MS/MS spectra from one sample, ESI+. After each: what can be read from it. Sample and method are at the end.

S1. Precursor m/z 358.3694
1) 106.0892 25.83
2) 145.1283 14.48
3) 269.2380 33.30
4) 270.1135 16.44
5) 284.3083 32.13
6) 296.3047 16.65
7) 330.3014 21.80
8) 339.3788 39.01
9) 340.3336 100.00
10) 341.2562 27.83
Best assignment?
Tentative composition C22H48NO2+. Some main peaks are unassigned, so the spectrum may be mixed. RT = 9.0 min

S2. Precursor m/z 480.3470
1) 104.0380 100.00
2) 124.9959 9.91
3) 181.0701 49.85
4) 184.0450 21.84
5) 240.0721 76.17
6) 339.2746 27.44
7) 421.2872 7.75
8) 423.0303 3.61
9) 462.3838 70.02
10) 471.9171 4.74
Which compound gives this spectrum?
Composition C24H51NO6P+; not identified further. This scan alone may not settle the call. RT = 8.3 min

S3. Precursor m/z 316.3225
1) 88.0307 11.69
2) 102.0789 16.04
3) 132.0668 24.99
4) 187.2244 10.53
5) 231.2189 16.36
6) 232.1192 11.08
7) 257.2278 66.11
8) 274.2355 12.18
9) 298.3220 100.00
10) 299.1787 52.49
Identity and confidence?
Tentative composition C19H42NO2+. Some main peaks are unassigned, so the spectrum may be mixed. RT = 8.9 min

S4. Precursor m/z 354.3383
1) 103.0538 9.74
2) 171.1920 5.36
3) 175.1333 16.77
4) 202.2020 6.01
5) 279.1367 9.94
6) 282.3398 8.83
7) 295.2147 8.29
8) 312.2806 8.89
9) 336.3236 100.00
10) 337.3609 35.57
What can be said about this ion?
Tentative composition C22H44NO2+. RT = 8.4 min

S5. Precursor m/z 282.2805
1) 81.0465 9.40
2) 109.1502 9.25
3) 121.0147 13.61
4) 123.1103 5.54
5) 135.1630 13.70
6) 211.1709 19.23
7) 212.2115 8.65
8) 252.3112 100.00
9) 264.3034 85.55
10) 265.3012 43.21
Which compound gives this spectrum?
Tentative composition C18H36NO+. Some main peaks are unassigned, so the spectrum may be mixed. RT = 8.5 min

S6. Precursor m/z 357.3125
1) 115.0872 29.81 C5H11N2O+
2) 130.0870 10.45 C6H12NO2+
3) 147.1136 11.55 C6H15N2O2+
4) 268.2651 11.62 C17H34NO+ loss of C3H7NO2
5) 296.2468 1.07
6) 296.2964 100.00 C19H38NO+ loss of CH3NO2
7) 357.3126 3.59 precursor
Best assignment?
Likely formula C20H40N2O3 ([M+H]+, ion C20H41N2O3+). Likely class: Carboxylic acids and derivatives. (p = 0.96). RT = 8.1 min.
Possible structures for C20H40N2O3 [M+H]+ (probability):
  N6-myristoyl lysine, CCCCCCCCCCCCCC(=O)NCCCCC(N)C(=O)O (24%)
  2,5-diaminopentanoic acid pentadecanoic acid, CCCCCCCCCCCCCCC(=O)NC(CCCN)C(=O)O (13%)
  Lys-C14:0, CCCCCCCCCCCCCC(=O)NC(CCCCN)C(=O)O (13%)
  something else (50%)

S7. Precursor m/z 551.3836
1) 104.1075 53.27 C5H14NO+
2) 146.9826 7.34
3) 184.0744 9.27 C10H11NNaO+
4) 185.0779 1.40
5) 346.3351 3.54
6) 448.2843 1.05
7) 491.3040 1.38
8) 492.3104 100.00 C29H43NNaO4+ loss of C3H9N
9) 551.3845 11.41 precursor
Annotation?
Tentative composition C32H52N2NaO4+. This ion alone may not settle the call. (p = 0.75). RT = 7.8 min

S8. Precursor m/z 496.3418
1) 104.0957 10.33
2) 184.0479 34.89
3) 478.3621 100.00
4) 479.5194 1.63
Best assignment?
Composition C24H51NO7P+; not identified further. This scan alone may not settle the call. Some main peaks are unassigned, so the spectrum may be mixed. RT = 7.8 min

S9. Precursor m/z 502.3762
1) 121.0653 46.97 C8H9O+
2) 133.0867 100.00
3) 147.0810 10.46 C10H11O+
4) 165.0917 57.37 C10H13O2+
5) 177.1128 26.51
6) 209.1180 21.56 C12H17O3+
7) 247.2063 43.75 C17H27O+
8) 264.2701 11.98 C18H34N+
9) 291.2323 68.85
10) 359.2092 34.52 C18H31O7+ loss of C9H21N
What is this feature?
Tentatively CCCCCCCCCc1ccc(OCCOCCOCCOCCOCCOCCO)cc1 or a related isomer (C27H48O7, [M+NH4]+). Likely class: Benzene and substituted derivatives. (p = 0.51). RT = 8.6 min.
Possible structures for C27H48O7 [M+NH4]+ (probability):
  CCCCCCCCCc1ccc(OCCOCCOCCOCCOCCOCCO)cc1 (37%)
  CCCCCCC(C)(C)c1ccc(OCCOCCOCCOCCOCCOCCO)cc1 (29%)
  CCC(C)CCC(CC)c1ccc(OCCOCCOCCOCCOCCOCCO)cc1 (4%)
  something else (30%)

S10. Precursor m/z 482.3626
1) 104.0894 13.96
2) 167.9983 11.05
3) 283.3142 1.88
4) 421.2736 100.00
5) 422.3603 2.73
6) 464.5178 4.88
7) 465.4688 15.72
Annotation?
Composition C24H53NO6P+; not identified further. This scan alone may not settle the call. Some main peaks are unassigned, so the spectrum may be mixed. RT = 8.6 min

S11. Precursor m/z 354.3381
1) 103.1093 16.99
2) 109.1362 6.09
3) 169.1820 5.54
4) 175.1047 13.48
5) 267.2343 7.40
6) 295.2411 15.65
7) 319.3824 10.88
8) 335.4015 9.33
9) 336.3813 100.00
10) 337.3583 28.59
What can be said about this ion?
Tentative composition C22H44NO2+. Some main peaks are unassigned, so the spectrum may be mixed. RT = 8.7 min

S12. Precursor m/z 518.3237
1) 104.1074 55.76 C5H14NO+
2) 146.9823 7.06 C2H5NaO4P+
3) 313.2746 4.04 C19H37O3+
4) 415.2247 1.23
5) 459.1372 1.13
6) 459.2501 100.00 C21H41NaO7P+ loss of C3H9N
7) 518.3235 11.29 precursor
Annotation?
Likely the lipid LPC 16:0 (C24H50NO7P, [M+Na]+). (p = 0.73). RT = 7.7 min

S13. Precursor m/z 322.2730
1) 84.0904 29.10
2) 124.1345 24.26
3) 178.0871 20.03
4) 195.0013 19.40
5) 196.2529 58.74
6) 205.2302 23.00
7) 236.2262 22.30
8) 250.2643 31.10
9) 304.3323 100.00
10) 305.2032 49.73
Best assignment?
Composition C18H37NNaO2+; not identified further. This ion alone may not settle the call. Some main peaks are unassigned, so the spectrum may be mixed. RT = 8.5 min

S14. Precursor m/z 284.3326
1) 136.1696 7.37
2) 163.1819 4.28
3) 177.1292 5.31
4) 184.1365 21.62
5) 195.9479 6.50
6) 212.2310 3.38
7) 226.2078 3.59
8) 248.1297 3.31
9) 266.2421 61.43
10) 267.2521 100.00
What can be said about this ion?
Tentative composition C19H42N+. Some main peaks are unassigned, so the spectrum may be mixed. RT = 8.5 min

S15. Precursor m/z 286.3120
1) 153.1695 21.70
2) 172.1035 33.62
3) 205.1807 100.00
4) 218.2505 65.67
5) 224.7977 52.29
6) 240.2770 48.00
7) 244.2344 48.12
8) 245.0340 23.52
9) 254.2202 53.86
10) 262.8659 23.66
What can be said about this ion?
Composition C18H40NO+; not identified further. This scan alone may not settle the call. Some main peaks are unassigned, so the spectrum may be mixed. RT = 8.8 min

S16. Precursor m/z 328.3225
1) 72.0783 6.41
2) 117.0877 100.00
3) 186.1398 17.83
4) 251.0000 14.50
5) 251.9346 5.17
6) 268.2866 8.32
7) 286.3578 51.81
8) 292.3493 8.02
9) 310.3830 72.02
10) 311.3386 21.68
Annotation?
Tentative composition C20H42NO2+. Some main peaks are unassigned, so the spectrum may be mixed. RT = 8.3 min

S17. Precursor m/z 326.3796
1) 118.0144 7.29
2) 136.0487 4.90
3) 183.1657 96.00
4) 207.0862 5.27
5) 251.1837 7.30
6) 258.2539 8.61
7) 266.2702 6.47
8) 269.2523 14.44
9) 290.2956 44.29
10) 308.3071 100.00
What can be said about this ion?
Tentative composition C22H48N+. Some main peaks are unassigned, so the spectrum may be mixed. RT = 8.3 min

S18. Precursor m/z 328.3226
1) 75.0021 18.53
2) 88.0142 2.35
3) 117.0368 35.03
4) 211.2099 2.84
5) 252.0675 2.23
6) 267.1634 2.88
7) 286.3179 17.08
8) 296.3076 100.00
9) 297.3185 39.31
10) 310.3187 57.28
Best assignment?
Tentative composition C20H42NO2+. Some main peaks are unassigned, so the spectrum may be mixed. RT = 9.0 min

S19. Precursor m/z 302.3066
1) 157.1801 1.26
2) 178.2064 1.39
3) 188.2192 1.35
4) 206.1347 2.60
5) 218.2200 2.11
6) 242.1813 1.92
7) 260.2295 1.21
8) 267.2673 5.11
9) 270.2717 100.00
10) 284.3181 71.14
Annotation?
Tentative composition C18H40NO2+. Some main peaks are unassigned, so the spectrum may be mixed. RT = 8.5 min

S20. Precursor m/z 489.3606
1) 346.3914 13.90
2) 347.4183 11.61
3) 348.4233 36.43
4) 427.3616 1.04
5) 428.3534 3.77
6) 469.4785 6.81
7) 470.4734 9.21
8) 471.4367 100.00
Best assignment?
Composition C30H49O5+; not identified further. This scan alone may not settle the call. Some main peaks are unassigned, so the spectrum may be mixed. RT = 8.1 min

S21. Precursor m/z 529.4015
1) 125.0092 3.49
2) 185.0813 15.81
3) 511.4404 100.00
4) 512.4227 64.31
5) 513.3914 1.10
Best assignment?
Tentative composition C32H53N2O4+. This scan alone may not settle the call. Some main peaks are unassigned, so the spectrum may be mixed. RT = 7.7 min

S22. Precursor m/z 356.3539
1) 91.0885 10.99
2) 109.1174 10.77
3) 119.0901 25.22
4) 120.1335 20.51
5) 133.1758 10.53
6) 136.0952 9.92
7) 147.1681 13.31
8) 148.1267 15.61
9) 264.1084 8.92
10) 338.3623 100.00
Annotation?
Tentative composition C22H46NO2+. Some main peaks are unassigned, so the spectrum may be mixed. RT = 8.3 min

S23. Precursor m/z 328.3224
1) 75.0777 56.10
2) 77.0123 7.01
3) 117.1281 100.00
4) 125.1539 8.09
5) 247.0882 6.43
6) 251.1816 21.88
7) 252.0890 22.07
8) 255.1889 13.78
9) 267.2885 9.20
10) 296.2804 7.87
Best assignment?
Composition C20H42NO2+; not identified further. Some main peaks are unassigned, so the spectrum may be mixed. RT = 7.8 min

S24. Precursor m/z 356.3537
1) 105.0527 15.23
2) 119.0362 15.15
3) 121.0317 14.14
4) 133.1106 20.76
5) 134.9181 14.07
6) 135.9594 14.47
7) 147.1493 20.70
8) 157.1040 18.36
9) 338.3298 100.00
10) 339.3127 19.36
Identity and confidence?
Tentative composition C22H46NO2+. Some main peaks are unassigned, so the spectrum may be mixed. RT = 7.6 min

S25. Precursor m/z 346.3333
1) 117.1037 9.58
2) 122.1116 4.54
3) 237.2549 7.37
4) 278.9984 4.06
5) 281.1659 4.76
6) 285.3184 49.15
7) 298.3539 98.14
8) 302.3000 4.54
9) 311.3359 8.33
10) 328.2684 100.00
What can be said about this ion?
Tentative composition C20H44NO3+. This scan alone may not settle the call. Some main peaks are unassigned, so the spectrum may be mixed. RT = 9.1 min

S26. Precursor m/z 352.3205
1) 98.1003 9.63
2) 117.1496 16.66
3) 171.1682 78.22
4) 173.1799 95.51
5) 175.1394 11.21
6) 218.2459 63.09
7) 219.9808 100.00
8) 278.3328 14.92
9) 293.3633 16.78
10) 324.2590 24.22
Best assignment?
Tentative composition C20H43NNaO2+. This ion alone may not settle the call. Some main peaks are unassigned, so the spectrum may be mixed. RT = 9.0 min

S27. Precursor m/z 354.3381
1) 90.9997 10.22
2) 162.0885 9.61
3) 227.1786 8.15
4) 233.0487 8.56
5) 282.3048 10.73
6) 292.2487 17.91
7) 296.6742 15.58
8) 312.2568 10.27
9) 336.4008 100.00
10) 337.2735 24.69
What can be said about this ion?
Tentative composition C22H44NO2+. This scan alone may not settle the call. Some main peaks are unassigned, so the spectrum may be mixed. RT = 7.8 min

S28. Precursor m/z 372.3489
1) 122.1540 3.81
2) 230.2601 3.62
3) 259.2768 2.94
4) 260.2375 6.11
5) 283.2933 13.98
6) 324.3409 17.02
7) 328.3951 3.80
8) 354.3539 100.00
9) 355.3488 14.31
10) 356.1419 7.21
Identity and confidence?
Tentative composition C22H46NO3+. This scan alone may not settle the call. Some main peaks are unassigned, so the spectrum may be mixed. RT = 8.7 min

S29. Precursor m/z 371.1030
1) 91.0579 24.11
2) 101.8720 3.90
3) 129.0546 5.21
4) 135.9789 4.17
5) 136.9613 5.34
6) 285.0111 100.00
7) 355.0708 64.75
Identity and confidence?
Reads as siloxane background ion. This scan alone may not settle the call. (p = 0.93). RT = 8.8 min

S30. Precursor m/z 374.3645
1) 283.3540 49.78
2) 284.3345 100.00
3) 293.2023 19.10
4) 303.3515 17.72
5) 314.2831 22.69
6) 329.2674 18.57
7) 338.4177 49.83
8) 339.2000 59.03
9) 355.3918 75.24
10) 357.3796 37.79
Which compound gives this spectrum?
Tentative composition C22H48NO3+. This scan alone may not settle the call. Some main peaks are unassigned, so the spectrum may be mixed. RT = 9.1 min

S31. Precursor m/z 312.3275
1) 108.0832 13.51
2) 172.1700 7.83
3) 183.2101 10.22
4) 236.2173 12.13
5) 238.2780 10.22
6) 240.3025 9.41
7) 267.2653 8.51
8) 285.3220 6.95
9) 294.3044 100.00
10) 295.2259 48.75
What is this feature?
Tentative composition C20H42NO+. This scan alone may not settle the call. Some main peaks are unassigned, so the spectrum may be mixed. RT = 8.6 min

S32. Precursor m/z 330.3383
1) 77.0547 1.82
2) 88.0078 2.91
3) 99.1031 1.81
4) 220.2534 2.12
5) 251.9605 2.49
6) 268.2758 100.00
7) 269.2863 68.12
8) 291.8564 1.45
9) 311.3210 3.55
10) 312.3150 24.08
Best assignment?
Tentative composition C20H44NO2+. This scan alone may not settle the call. RT = 8.4 min

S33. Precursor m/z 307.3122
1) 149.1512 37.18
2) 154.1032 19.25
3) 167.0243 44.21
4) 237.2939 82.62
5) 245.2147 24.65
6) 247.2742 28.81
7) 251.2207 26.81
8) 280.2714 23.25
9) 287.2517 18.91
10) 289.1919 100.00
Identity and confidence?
Tentative composition C20H39N2+. This scan alone may not settle the call. Some main peaks are unassigned, so the spectrum may be mixed. RT = 8.8 min

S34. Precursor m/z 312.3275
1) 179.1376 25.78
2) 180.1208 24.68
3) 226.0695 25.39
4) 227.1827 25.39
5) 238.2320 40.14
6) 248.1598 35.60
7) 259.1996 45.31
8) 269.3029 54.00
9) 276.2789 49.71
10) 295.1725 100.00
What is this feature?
Tentative composition C20H42NO+. Some main peaks are unassigned, so the spectrum may be mixed. RT = 9.1 min

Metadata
Sample origin: Homo sapiens
Mass spectrometer: LTQ Orbitrap Velos
Preparation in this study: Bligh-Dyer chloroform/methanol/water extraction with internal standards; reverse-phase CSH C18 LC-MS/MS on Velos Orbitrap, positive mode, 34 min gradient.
This injection: time: 48 h; treatment: viral protein NSP12 plasmid; strain: HEK293T; material: cells
Study: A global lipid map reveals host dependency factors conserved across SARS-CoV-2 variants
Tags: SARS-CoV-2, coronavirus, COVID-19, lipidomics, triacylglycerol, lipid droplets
